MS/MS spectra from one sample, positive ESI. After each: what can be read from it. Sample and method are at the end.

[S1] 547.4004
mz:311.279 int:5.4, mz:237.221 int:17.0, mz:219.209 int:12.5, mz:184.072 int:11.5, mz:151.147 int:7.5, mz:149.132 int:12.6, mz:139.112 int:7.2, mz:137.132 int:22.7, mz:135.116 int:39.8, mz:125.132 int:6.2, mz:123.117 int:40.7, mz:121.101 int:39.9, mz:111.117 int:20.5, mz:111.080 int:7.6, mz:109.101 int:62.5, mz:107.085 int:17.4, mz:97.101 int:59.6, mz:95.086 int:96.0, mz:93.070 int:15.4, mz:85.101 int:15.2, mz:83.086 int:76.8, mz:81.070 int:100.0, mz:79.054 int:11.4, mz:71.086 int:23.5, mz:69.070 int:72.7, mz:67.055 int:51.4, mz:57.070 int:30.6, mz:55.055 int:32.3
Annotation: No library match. Ranked ion formulas (unconfirmed): C30H59O6S+ (score 0.77, explains 100%). The first would be C30H58O6S as [M+H]+. If C30H59O6S+: peaks explained: 237.221 C16H29O+, 151.147 C11H19+, 149.132 C11H17+, 139.112 C9H15O+, 137.132 C10H17+, 135.116 C10H15+, 125.132 C9H17+, 123.117 C9H15+, 121.101 C9H13+, 111.117 C8H15+, 111.080 C7H11O+, 109.101 C8H13+, 107.085 C8H11+, 97.101 C7H13+, 95.086 C7H11+, 93.070 C7H9+, 85.101 C6H13+, 83.086 C6H11+, 81.070 C6H9+, 79.054 C6H7+, 71.086 C5H11+, 69.070 C5H9+, 67.055 C5H7+, 57.070 C4H9+, 55.055 C4H7+. RT 1604 s.

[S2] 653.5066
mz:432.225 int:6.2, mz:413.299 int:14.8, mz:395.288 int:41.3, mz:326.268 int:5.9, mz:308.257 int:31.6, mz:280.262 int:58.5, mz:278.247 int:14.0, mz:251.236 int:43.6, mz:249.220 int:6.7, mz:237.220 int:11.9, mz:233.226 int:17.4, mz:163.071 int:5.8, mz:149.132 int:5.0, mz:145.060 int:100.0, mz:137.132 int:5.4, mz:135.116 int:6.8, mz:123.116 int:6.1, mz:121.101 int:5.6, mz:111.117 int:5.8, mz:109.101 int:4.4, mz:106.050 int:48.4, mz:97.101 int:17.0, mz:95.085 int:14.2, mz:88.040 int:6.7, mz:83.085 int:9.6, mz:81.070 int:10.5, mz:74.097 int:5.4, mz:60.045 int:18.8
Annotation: Tentatively CCCCCC=CCCCCCCCC(=O)OC(CCCCCCCC)CCCCCCCC(=O)NCC(=O)NC(CO)C(=O)O or a related isomer (C37H68N2O7, [M+H]+). RT 1605 s.
Ranked candidates for C37H68N2O7 [M+H]+: CC(C)CCCCCCCC=CCCC(=O)OC(CCCCCCCCCCCC(C)C)CC(=O)NCC(=O)NC(CO)C(=O)O: 0.30; CCCCCC=CCCCCCCCC(=O)OC(CCCCCCCC)CCCCCCCC(=O)NCC(=O)NC(CO)C(=O)O: 0.08; not listed: 0.62
Fragment ions: m/z 60.045 C2H6NO+; m/z 74.097 C4H12N+; m/z 81.070 C6H9+; m/z 83.085 C6H11+; m/z 88.040 C3H6NO2+; m/z 95.085 C7H11+; m/z 97.101 C7H13+; m/z 106.050 C3H8NO3+; m/z 109.101 C8H13+; m/z 111.117 C8H15+; m/z 121.101 C9H13+; m/z 123.116 C9H15+; m/z 135.116 C10H15+; m/z 137.132 C10H17+; m/z 145.060 C5H9N2O3+; m/z 149.132 C11H17+; m/z 163.071 C5H11N2O4+; m/z 233.226 C17H29+; m/z 237.220 C16H29O+; m/z 249.220 C17H29O+; m/z 251.236 C17H31O+; m/z 278.247 C18H32NO+; m/z 280.262 C18H34NO+; m/z 308.257 C19H34NO2+; m/z 326.268 C19H36NO3+; m/z 395.288 C22H39N2O4+; m/z 413.299 C22H41N2O5+

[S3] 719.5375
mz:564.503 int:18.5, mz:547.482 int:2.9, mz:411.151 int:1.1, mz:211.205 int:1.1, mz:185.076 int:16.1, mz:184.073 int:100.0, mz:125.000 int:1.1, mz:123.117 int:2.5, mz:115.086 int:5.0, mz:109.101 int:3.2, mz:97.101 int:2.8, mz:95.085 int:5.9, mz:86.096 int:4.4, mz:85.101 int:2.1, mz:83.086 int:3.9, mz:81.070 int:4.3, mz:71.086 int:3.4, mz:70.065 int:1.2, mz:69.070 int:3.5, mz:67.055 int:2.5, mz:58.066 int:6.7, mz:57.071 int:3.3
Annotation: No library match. Formula: undetermined. Fragments with one fitting formula: 115.086 C5H11N2O+, 95.085 C7H11+, 58.066 C3H8N+. RT 1605 s.

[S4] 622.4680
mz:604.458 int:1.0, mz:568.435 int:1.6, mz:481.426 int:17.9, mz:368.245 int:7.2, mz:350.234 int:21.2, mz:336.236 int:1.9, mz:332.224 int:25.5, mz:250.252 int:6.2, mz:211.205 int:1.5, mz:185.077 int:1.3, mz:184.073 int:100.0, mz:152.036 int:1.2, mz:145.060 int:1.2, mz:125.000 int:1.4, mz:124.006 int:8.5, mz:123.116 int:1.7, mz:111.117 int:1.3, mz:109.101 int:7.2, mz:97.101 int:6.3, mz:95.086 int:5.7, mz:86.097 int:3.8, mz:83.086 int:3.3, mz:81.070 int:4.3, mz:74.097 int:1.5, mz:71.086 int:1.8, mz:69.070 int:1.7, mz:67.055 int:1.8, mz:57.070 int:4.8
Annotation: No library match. Ranked ion formulas (unconfirmed): C33H68NO7S+ (score 0.15, explains 98%). Fragments with one fitting formula: 109.101 C8H13+, 97.101 C7H13+, 95.086 C7H11+. RT 1606 s.

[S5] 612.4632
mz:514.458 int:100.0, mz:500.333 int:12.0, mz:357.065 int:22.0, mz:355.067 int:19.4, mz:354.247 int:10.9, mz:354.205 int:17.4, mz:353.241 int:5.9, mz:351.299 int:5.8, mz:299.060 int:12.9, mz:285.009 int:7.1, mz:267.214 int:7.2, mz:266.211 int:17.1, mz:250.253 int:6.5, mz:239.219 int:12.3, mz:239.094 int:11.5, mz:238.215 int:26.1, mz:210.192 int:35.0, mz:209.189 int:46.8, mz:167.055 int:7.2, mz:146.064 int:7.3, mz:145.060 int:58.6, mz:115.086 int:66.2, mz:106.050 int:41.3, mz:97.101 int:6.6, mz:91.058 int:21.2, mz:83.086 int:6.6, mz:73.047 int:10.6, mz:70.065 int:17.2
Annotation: Likely formula C34H62N2O7 ([M+H]+, ion C34H63N2O7+). What was isolated is the M+1 isotope of that ion. RT 1606 s.

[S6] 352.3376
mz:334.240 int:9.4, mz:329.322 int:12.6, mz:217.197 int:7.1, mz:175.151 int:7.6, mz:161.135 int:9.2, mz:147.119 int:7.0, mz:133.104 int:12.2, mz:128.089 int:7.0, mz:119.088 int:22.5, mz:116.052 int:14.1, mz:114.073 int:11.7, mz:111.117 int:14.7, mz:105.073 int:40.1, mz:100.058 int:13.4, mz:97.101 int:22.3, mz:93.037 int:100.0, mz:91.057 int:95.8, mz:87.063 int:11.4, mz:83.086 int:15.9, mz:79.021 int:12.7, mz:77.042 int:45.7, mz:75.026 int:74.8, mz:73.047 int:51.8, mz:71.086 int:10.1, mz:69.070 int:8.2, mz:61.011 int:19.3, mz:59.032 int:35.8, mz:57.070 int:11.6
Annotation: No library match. Formula: undetermined. Fragments with one fitting formula: 111.117 C8H15+, 97.101 C7H13+, 83.086 C6H11+, 71.086 C5H11+, 69.070 C5H9+. RT 1606 s.

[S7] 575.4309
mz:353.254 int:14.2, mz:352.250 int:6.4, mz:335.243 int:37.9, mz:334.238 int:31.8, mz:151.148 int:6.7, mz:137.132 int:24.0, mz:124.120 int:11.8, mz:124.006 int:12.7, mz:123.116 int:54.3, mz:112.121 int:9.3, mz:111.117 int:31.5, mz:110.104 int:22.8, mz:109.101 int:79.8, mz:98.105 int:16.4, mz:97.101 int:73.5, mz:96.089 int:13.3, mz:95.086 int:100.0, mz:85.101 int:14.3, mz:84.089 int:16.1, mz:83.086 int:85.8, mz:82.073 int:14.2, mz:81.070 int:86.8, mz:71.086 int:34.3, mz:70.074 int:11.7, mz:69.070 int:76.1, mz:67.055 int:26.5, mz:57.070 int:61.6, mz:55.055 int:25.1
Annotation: Best ion formula, uncertain: C32H63O6S+. This ion alone may not settle the call. RT 1607 s.
Fragment ions: m/z 55.055 C4H7+; m/z 57.070 C4H9+; m/z 67.055 C5H7+; m/z 69.070 C5H9+; m/z 71.086 C5H11+; m/z 81.070 C6H9+; m/z 83.086 C6H11+; m/z 85.101 C6H13+; m/z 95.086 C7H11+; m/z 97.101 C7H13+; m/z 109.101 C8H13+; m/z 111.117 C8H15+; m/z 123.116 C9H15+; m/z 137.132 C10H17+; m/z 151.148 C11H19+; m/z 335.243 C17H35O6+

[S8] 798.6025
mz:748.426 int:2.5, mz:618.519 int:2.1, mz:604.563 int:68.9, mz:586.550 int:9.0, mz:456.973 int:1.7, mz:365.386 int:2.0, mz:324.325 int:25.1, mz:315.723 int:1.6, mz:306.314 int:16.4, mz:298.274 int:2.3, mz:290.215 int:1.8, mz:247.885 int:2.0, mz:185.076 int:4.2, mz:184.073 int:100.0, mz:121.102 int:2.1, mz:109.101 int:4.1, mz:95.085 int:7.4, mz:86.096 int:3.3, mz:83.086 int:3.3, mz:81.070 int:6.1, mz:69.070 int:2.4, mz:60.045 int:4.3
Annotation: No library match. Formula: undetermined. Fragments with one fitting formula: 95.085 C7H11+, 81.070 C6H9+. RT 1608 s.

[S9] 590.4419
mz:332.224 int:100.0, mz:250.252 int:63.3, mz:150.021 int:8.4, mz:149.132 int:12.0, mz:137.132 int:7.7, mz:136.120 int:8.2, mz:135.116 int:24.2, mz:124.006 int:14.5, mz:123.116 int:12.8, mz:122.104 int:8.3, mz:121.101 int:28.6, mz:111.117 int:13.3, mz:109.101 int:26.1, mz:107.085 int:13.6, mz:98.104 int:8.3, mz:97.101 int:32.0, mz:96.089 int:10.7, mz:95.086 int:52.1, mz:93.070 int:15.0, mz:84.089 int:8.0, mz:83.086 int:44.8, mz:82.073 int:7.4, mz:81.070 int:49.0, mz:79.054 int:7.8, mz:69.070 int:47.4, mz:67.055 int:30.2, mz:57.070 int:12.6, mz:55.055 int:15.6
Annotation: Likely formula C32H63NO6S ([M+H]+, ion C32H64NO6S+). RT 1609 s.
Fragment ions: m/z 55.055 C4H7+; m/z 57.070 C4H9+; m/z 67.055 C5H7+; m/z 69.070 C5H9+; m/z 79.054 C6H7+; m/z 81.070 C6H9+; m/z 83.086 C6H11+; m/z 93.070 C7H9+; m/z 95.086 C7H11+; m/z 97.101 C7H13+; m/z 107.085 C8H11+; m/z 109.101 C8H13+; m/z 111.117 C8H15+; m/z 121.101 C9H13+; m/z 123.116 C9H15+; m/z 124.006 C2H6NO3S+; m/z 135.116 C10H15+; m/z 137.132 C10H17+; m/z 149.132 C11H17+; m/z 150.021 C4H8NO3S+; m/z 250.252 C17H32N+; m/z 332.224 C17H34NO3S+

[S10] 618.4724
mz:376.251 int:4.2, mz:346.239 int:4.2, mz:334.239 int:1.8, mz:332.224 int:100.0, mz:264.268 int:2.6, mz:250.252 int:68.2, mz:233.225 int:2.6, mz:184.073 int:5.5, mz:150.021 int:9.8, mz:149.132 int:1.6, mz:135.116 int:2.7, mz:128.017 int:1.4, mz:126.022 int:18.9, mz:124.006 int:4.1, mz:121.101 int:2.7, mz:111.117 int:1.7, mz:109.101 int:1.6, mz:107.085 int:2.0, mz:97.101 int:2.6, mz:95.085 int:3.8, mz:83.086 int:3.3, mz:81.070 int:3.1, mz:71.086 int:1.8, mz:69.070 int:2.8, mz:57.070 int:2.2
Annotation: Tentatively Flavocristamide A, CC(C)CCCCCCCCCC=CC(O)C(CS(=O)(=O)O)NC(=O)CC(O)CCCCCCCCCCCC(C)C or a related isomer (C34H67NO6S, [M+H]+). Class: Fatty Acyls. RT 1610 s.
Ranked candidates for C34H67NO6S [M+H]+: Flavocristamide A, CC(C)CCCCCCCCCC=CC(O)C(CS(=O)(=O)O)NC(=O)CC(O)CCCCCCCCCCCC(C)C: 0.33; CCCCCCCCCCCCC=CC(O)C(CS(=O)(=O)O)NC(=O)C(O)CCCCCCCCCCCCCCC: 0.05; not listed: 0.62
Fragment ions: m/z 124.006 C2H6NO3S+; m/z 126.022 C2H8NO3S+; m/z 150.021 C4H8NO3S+; m/z 250.252 C17H32N+; m/z 332.224 C17H34NO3S+; m/z 346.239 C18H36NO3S+; m/z 376.251 C19H38NO4S+

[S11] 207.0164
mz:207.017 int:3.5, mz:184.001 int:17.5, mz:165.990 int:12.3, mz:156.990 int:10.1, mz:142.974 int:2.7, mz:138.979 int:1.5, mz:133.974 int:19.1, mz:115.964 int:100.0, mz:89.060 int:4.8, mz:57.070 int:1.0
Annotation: Reads as inorganic or metal-containing ion. RT 1610 s.

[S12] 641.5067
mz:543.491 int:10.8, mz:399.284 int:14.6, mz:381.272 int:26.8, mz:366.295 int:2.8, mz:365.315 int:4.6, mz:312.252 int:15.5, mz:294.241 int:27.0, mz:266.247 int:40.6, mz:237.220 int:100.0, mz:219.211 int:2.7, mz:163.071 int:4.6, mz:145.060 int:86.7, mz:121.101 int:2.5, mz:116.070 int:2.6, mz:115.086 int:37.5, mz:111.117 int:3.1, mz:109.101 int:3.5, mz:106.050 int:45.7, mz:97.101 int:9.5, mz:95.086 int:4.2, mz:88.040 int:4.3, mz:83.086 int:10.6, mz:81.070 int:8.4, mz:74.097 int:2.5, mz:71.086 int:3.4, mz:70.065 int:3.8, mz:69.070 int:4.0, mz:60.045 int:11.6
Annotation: Likely formula C36H68N2O7 ([M+H]+, ion C36H69N2O7+). Class: Carboxylic acids and derivatives. RT 1611 s.
Ranked candidates for C36H68N2O7 [M+H]+: CC(C)CCCCCCCCCCCC(=O)OC(CCCCCCCCCCC(C)C)CC(=O)NCC(=O)NC(CO)C(=O)O: 0.10; Topostin D (D640), CCCCCCCCCCCCCC(CC(=O)NCC(=O)NC(CO)C(=O)O)OC(=O)CCCCCCCCCCCC(C)C: 0.08; not listed: 0.82
Fragment ions: m/z 60.045 C2H6NO+; m/z 81.070 C6H9+; m/z 83.086 C6H11+; m/z 88.040 C3H6NO2+; m/z 95.086 C7H11+; m/z 97.101 C7H13+; m/z 106.050 C3H8NO3+; m/z 115.086 C5H11N2O+; m/z 145.060 C5H9N2O3+; m/z 163.071 C5H11N2O4+; m/z 237.220 C16H29O+; m/z 266.247 C17H32NO+; m/z 294.241 C18H32NO2+; m/z 312.252 C18H34NO3+; m/z 365.315 C22H41N2O2+; m/z 399.284 C21H39N2O5+

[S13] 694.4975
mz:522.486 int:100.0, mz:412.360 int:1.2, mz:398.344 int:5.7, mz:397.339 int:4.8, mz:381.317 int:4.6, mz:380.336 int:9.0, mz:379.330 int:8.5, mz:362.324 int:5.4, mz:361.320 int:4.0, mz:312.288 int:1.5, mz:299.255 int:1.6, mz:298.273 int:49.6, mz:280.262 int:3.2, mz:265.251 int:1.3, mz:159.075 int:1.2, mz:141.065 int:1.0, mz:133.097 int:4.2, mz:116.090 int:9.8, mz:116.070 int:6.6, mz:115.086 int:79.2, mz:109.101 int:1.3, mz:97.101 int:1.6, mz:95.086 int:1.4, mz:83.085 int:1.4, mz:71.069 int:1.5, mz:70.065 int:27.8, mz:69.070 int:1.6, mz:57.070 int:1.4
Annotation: Best ion formula, uncertain: C36H73NO9P+. This ion alone may not settle the call. RT 1611 s.
Fragment ions: m/z 70.065 C4H8N+; m/z 116.070 C5H10NO2+; m/z 298.273 C18H36NO2+; m/z 522.486 C33H64NO3+

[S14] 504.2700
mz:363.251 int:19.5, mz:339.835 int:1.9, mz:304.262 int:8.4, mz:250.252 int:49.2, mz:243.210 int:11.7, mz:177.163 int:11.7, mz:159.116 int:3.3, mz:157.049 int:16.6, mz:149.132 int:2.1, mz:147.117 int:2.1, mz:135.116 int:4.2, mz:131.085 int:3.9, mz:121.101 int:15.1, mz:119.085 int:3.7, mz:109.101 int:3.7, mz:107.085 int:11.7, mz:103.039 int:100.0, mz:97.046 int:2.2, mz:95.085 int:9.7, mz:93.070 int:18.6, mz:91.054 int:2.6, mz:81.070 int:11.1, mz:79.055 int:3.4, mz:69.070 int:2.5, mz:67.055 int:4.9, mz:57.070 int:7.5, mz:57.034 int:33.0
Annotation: Likely formula C24H42NO8P ([M+H]+, ion C24H43NO8P+). Class: Glycerophospholipids. RT 1612 s.
Ranked candidates for C24H42NO8P [M+H]+: CCCCCC=CCC=CCC=CCCCCC(=O)OC(COC=O)COP(=O)(O)OCCN (in silico): 0.07; CCCCCC=CCC=CCC=CCCCCC(=O)OCC(COP(=O)(O)OCCN)OC=O (in silico): 0.07; not listed: 0.86
Fragment ions: m/z 57.034 C3H5O+; m/z 57.070 C4H9+; m/z 67.055 C5H7+; m/z 81.070 C6H9+; m/z 93.070 C7H9+; m/z 95.085 C7H11+; m/z 103.039 C4H7O3+; m/z 107.085 C8H11+; m/z 121.101 C9H13+; m/z 135.116 C10H15+; m/z 157.049 C7H9O4+; m/z 177.163 C13H21+; m/z 243.210 C18H27+; m/z 250.252 C17H32N+; m/z 304.262 C20H34NO+; m/z 363.251 C22H35O4+

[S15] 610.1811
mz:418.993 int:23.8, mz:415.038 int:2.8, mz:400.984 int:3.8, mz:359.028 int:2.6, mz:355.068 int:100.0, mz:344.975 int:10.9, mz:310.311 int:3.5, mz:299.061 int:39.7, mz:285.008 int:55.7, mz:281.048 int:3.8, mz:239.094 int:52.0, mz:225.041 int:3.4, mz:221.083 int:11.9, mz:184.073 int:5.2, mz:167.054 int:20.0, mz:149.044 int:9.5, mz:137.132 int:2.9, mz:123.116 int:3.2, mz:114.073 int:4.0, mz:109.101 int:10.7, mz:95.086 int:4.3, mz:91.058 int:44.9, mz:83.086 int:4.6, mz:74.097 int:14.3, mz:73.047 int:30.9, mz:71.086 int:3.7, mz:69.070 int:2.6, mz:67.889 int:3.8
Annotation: Reads as siloxane background ion. RT 1613 s.

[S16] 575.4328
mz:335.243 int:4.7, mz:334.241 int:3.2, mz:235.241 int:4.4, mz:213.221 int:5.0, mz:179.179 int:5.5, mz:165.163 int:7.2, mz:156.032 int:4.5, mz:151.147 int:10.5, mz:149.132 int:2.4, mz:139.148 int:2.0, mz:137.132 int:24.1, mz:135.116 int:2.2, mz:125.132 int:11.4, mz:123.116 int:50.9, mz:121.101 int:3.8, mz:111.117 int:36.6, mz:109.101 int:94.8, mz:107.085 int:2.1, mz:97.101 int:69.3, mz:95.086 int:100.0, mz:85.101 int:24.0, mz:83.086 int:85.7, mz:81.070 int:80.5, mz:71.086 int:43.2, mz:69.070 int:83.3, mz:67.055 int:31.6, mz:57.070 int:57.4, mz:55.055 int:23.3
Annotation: Best ion formula, uncertain: C32H63O6S+. This ion alone may not settle the call. RT 1614 s.
Fragment ions: m/z 55.055 C4H7+; m/z 57.070 C4H9+; m/z 67.055 C5H7+; m/z 69.070 C5H9+; m/z 71.086 C5H11+; m/z 81.070 C6H9+; m/z 83.086 C6H11+; m/z 85.101 C6H13+; m/z 95.086 C7H11+; m/z 97.101 C7H13+; m/z 109.101 C8H13+; m/z 111.117 C8H15+; m/z 123.116 C9H15+; m/z 125.132 C9H17+; m/z 137.132 C10H17+; m/z 151.147 C11H19+; m/z 165.163 C12H21+; m/z 179.179 C13H23+; m/z 213.221 C14H29O+; m/z 235.241 C17H31+; m/z 335.243 C17H35O6+

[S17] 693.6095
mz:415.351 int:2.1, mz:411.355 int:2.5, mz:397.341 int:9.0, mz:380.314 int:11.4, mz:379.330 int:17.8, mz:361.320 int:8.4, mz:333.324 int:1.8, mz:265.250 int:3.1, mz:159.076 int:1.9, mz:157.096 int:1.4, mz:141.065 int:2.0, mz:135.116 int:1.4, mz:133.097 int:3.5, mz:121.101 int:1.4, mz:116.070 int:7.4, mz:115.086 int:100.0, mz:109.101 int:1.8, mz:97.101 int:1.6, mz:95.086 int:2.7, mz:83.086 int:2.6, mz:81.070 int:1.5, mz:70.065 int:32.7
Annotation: Likely formula C42H80N2O5 ([M+H]+, ion C42H81N2O5+). RT 1615 s.
Ranked candidates for C42H80N2O5 [M+H]+: CCCCCCCCCCCCCCCC(CC(=O)NC(CCCN)C(=O)O)OC(=O)CCCCCCCCCC1CC1CCCCCC: 0.24; CCCCCCCCCC=CCCCCCCCC(=O)OC(CCCCCCCCC)CCCCCCCC(=O)NC(CCCN)C(=O)O: 0.03; CCCCCCCCC=CCCCCCCCCC(=O)OC(CCCCCCCCCCCCCCC)CC(=O)NC(CCCN)C(=O)O (in silico): 0.03; not listed: 0.70
Fragment ions: m/z 70.065 C4H8N+; m/z 115.086 C5H11N2O+; m/z 116.070 C5H10NO2+; m/z 361.320 C23H41N2O+; m/z 379.330 C23H43N2O2+; m/z 380.314 C23H42NO3+; m/z 397.341 C23H45N2O3+

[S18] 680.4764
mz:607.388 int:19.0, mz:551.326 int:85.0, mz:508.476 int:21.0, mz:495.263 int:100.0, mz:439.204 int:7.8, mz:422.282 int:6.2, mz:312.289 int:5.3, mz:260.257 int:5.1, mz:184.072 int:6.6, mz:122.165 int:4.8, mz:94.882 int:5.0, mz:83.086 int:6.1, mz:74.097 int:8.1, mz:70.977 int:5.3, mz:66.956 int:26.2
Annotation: Best ion formula, uncertain: C42H67NO4P+. This ion alone may not settle the call. RT 1615 s.
Fragment ions: m/z 83.086 C6H11+; m/z 184.072 C5H15NO4P+; m/z 422.282 C24H41NO3P+; m/z 439.204 C26H32O4P+; m/z 495.263 C30H40O4P+; m/z 551.326 C34H48O4P+; m/z 607.388 C38H56O4P+

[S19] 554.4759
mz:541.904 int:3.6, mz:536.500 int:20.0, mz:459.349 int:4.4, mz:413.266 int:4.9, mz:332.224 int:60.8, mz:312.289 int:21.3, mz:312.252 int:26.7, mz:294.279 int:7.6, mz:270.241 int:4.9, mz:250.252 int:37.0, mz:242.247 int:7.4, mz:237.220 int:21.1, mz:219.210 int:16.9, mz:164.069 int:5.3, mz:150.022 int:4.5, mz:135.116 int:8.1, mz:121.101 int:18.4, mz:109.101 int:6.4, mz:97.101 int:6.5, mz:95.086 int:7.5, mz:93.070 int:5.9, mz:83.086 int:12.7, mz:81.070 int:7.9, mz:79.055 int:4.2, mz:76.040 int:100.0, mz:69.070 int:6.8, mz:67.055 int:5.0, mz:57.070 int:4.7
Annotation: Tentatively CC(C)CCCCCCCCCCCC(=O)OC(CCCCCCCCCCC(C)C)CC(=O)NCC(=O)O or a related isomer (C33H63NO5, [M+H]+). Class: Carboxylic acids and derivatives. This scan alone may not settle the call. RT 1616 s.
Ranked candidates for C33H63NO5 [M+H]+: Topostin B-553, CCCCCCCCCCCCCC(CC(=O)NCC(=O)O)OC(=O)CCCCCCCCCCCC(C)C: 0.09; CC(C)CCCCCCCCCCCC(=O)OC(CCCCCCCCCCC(C)C)CC(=O)NCC(=O)O: 0.07; NAGly 15:0/16:0, CCCCCCCCCCCCCCC(=O)OC(CCCCCCCC)CCCCCCC(=O)NCC(=O)O: 0.04; not listed: 0.80
Fragment ions: m/z 57.070 C4H9+; m/z 67.055 C5H7+; m/z 69.070 C5H9+; m/z 76.040 C2H6NO2+; m/z 79.055 C6H7+; m/z 81.070 C6H9+; m/z 83.086 C6H11+; m/z 93.070 C7H9+; m/z 95.086 C7H11+; m/z 97.101 C7H13+; m/z 109.101 C8H13+; m/z 121.101 C9H13+; m/z 135.116 C10H15+; m/z 219.210 C16H27+; m/z 237.220 C16H29O+; m/z 242.247 C15H32NO+; m/z 250.252 C17H32N+; m/z 294.279 C19H36NO+; m/z 312.252 C18H34NO3+; m/z 312.289 C19H38NO2+

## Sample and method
Sample origin: Arcticibacterium luteifluviistationis
MS platform: Q Exactive Plus
Study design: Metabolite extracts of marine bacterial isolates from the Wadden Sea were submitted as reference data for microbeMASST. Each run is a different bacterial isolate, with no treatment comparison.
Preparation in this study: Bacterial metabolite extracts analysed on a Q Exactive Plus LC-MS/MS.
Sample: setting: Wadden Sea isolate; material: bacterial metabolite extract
Title: microbeMASST submission MPI Bremen
Keywords: Bacteria, Metabolite extract
